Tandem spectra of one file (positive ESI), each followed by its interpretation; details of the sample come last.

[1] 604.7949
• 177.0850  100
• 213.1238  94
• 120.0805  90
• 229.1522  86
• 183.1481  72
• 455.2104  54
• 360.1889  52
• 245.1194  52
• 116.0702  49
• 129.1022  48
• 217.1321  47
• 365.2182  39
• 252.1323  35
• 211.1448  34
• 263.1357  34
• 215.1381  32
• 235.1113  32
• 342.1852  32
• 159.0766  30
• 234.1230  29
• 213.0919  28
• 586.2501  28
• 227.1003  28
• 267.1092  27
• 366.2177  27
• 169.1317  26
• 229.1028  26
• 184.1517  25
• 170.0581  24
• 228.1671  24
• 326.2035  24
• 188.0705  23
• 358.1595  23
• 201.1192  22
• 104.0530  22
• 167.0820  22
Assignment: By mass alone: 116.0702 C5H10NO2+. Elutes at 4.2 min.

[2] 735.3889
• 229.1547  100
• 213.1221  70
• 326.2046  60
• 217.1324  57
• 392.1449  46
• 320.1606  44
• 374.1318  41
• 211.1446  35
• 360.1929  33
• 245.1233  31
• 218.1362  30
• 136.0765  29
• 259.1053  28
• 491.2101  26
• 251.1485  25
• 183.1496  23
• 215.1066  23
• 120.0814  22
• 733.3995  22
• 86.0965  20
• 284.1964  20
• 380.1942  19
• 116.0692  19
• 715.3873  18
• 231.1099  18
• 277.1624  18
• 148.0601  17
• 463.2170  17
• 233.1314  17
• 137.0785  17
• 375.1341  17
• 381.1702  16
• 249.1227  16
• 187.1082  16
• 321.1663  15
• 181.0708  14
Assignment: Mass differences fit HF to 715.3873. By mass alone: 116.0692 C5H10NO2+, 86.0965 C5H12N+. Elutes at 4.1 min.

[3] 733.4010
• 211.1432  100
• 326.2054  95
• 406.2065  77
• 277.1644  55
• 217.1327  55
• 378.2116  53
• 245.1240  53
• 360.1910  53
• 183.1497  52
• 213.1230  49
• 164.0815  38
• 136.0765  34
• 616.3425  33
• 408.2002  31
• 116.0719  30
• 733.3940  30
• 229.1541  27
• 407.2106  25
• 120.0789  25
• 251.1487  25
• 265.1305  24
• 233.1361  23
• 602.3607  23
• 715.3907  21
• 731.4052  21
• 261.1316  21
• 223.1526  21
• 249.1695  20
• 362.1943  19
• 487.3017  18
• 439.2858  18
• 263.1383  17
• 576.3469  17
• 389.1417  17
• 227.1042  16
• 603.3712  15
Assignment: Mass differences fit H2O to 715.3907. By mass alone: 116.0719 C5H10NO2+. Tentative formulas, best first: C37H57N4O11+ (100% of fragment height). Elutes at 4.1 min.

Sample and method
Source given for the study: environmental samples
MS platform: maXis
Preparation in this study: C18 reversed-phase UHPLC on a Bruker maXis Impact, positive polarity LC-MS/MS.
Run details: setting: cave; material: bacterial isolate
Study: Cave Bacteria Metabolic Profiling
MassIVE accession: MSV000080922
